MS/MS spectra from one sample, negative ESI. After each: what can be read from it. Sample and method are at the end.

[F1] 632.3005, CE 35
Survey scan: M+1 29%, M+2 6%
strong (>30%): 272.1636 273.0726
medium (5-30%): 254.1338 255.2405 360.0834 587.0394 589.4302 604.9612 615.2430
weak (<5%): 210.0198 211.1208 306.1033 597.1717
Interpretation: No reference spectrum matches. Formula candidates: C32H46N3O8S- 0.25. Observed at 4067 s.

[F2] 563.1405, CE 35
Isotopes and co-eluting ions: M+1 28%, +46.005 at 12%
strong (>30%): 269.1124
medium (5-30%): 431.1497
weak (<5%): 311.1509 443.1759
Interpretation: Ion formula probably C26H27O14-. This scan alone may not settle the call. Much of the strong signal is not assigned to this ion. Observed at 4081 s.

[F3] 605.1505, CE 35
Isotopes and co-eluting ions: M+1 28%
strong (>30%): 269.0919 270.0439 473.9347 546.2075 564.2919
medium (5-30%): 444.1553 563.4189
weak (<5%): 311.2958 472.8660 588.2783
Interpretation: Ion formula C28H29O15-; adduct and structure open. This scan alone may not settle the call. Much of the strong signal is not assigned to this ion. Observed at 4053 s.

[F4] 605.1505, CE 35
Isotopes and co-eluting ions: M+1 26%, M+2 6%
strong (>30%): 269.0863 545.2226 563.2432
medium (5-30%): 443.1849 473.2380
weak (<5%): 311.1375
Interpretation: Ion formula probably C28H29O15-. This scan alone may not settle the call. Much of the strong signal is not assigned to this ion. Observed at 4089 s.

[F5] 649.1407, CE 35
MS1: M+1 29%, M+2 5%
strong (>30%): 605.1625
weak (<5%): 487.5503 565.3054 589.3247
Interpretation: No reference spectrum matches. Formula candidates: C21H35N2O17P2- 0.15. Observed at 4028 s.

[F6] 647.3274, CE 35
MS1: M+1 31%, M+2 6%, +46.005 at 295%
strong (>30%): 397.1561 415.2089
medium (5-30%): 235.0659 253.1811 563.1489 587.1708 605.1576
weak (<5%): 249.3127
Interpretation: Ion formula probably C31H51O14-. This ion alone may not settle the call. Observed at 4013 s.

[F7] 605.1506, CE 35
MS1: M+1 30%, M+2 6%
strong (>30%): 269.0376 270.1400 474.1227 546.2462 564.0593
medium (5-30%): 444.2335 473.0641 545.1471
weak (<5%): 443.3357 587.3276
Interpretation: Ion formula C28H29O15-; adduct and structure open. This scan alone may not settle the call. Much of the strong signal is not assigned to this ion. Observed at 4015 s.

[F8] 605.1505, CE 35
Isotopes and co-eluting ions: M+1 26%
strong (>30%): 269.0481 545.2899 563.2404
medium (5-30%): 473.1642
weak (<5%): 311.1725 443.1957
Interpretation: Ion formula C28H29O15-; adduct and structure open. This scan alone may not settle the call. Much of the strong signal is not assigned to this ion. Observed at 4058 s.

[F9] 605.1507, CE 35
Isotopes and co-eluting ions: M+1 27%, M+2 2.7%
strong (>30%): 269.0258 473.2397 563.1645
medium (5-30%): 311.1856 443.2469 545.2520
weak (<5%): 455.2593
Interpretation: Ion formula C28H29O15-; adduct and structure open. This scan alone may not settle the call. Much of the strong signal is not assigned to this ion. Observed at 4035 s.

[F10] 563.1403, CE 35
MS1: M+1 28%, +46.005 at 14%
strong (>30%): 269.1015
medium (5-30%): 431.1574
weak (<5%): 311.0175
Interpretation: Ion formula probably C26H27O14-. This scan alone may not settle the call. Observed at 4014 s.

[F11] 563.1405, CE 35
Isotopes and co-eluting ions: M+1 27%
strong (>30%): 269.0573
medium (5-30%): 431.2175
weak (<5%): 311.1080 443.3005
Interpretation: Ion formula probably C26H27O14-. This scan alone may not settle the call. Much of the strong signal is not assigned to this ion. Observed at 4016 s.

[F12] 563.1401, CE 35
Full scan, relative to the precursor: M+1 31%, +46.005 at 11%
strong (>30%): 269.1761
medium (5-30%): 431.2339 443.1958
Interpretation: Ion formula probably C26H27O14-. This scan alone may not settle the call. Observed at 4078 s.

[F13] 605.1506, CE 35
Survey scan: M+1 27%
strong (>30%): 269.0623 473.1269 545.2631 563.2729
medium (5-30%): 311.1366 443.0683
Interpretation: Ion formula C28H29O15-; adduct and structure open. This scan alone may not settle the call. Observed at 4007 s.

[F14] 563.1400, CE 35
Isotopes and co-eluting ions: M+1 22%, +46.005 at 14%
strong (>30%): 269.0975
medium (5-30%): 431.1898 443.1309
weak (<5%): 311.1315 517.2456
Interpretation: [M-H]- of C26H28O14; a weak lead is Apiin, O=c1cc(-c2ccc(O)cc2)oc2cc(OC3OC(CO)C(O)C(O)C3OC3OCC(O)(CO)C3O)cc(O)c12 or something close to it. This scan alone may not settle the call. Observed at 4076 s.
Peak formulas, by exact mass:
  269.0975 C20H13O-
Candidates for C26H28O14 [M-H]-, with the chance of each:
  Apiin, O=c1cc(-c2ccc(O)cc2)oc2cc(OC3OC(CO)C(O)C(O)C3OC3OCC(O)(CO)C3O)cc(O)c12: 0.16
  something else: 0.84

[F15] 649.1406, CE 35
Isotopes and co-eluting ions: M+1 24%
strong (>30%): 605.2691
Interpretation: Ion formula probably C29H29O17-. This scan alone may not settle the call. Much of the strong signal is not assigned to this ion. Observed at 4075 s.

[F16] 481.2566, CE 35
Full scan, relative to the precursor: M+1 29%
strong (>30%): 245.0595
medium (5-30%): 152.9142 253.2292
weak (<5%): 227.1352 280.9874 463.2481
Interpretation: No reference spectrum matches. No formula scored well. Observed at 4053 s.

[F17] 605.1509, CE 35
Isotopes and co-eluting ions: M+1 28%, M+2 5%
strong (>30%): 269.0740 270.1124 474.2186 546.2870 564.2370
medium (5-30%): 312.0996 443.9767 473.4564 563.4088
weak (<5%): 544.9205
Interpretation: Ion formula probably C28H29O15-. This scan alone may not settle the call. Much of the strong signal is not assigned to this ion. Observed at 4098 s.

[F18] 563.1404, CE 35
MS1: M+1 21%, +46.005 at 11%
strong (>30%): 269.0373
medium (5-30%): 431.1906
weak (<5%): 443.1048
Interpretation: Ion formula C26H27O14-; adduct and structure open. This scan alone may not settle the call. Observed at 4044 s.

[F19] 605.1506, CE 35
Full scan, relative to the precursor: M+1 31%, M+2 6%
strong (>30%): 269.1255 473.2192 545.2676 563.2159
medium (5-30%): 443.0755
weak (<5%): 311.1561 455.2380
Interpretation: Ion formula probably C28H29O15-. Much of the strong signal is not assigned to this ion. Observed at 4011 s.

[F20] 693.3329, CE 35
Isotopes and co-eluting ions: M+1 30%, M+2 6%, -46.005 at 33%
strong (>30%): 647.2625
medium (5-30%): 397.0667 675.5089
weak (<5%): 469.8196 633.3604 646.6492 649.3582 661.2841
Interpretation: Ion formula probably C32H53O16-. This scan alone may not settle the call. Much of the strong signal is not assigned to this ion. Observed at 4010 s.

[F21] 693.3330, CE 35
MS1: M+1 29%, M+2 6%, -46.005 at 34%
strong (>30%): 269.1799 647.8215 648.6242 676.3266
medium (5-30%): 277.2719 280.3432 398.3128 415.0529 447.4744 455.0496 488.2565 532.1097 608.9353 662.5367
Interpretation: Ion formula probably C32H53O16-. This scan alone may not settle the call. Much of the strong signal is not assigned to this ion. Observed at 4018 s.

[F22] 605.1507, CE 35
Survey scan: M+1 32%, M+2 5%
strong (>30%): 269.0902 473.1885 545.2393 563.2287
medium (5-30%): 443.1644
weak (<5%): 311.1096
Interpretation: Ion formula probably C28H29O15-. This scan alone may not settle the call. Much of the strong signal is not assigned to this ion. Observed at 4084 s.

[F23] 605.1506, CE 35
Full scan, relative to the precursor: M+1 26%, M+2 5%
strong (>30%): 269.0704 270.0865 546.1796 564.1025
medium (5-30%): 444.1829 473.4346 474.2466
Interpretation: Ion formula probably C28H29O15-. This scan alone may not settle the call. Much of the strong signal is not assigned to this ion. Observed at 4076 s.

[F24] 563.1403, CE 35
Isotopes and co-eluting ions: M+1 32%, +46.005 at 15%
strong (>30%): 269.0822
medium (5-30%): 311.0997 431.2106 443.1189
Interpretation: Ion formula probably C26H27O14-. This scan alone may not settle the call. Observed at 4052 s.
Peak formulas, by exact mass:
  443.1189 C19H23O12-
  311.0997 C11H19O10-
  269.0822 C16H13O4-
Candidates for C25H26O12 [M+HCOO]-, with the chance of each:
  6'-Malonyl-3-Glu Medicarpin (NMR), COc1ccc2c(c1)OC1c3ccc(OC4OC(COC(=O)CC(=O)O)C(O)C(O)C4O)cc3OCC21: 0.19
  something else: 0.81

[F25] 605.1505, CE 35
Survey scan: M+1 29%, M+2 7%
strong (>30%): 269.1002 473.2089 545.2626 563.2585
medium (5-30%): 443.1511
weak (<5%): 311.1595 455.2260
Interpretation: Ion formula C28H29O15-; adduct and structure open. This scan alone may not settle the call. Much of the strong signal is not assigned to this ion. Observed at 4032 s.

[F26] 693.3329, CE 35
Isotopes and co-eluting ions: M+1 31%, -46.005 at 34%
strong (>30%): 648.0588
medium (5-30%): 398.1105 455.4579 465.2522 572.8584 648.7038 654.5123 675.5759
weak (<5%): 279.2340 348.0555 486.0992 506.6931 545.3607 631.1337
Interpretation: Ion formula probably C32H53O16-. This scan alone may not settle the call. Much of the strong signal is not assigned to this ion. Observed at 4014 s.

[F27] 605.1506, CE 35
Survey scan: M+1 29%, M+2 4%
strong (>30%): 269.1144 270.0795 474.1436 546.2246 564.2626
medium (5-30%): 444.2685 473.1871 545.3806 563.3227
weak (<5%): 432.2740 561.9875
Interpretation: Ion formula C28H29O15-; adduct and structure open. This scan alone may not settle the call. Much of the strong signal is not assigned to this ion. Observed at 4102 s.

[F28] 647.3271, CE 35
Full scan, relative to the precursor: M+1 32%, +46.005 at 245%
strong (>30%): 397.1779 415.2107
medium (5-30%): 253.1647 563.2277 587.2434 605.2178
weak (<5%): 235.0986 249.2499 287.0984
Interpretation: Ion formula probably C31H51O14-. This ion alone may not settle the call. Much of the strong signal is not assigned to this ion. Observed at 4009 s.

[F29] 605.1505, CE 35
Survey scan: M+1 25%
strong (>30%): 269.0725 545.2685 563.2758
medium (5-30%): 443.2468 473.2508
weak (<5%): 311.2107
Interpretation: Ion formula C28H29O15-; adduct and structure open. This scan alone may not settle the call. Much of the strong signal is not assigned to this ion. Observed at 4061 s.

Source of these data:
Listed for the study as a whole: Petroselinum crispum, blank sample
Mass spectrometer: LTQ-FT (Thermo Fisher Scientific)
This injection: treatment: greenhouse grown; tissue: shoot; cultivar: Paramount; organism: Petroselinum crispum
Project: LC-MS analysis of parsley
Repository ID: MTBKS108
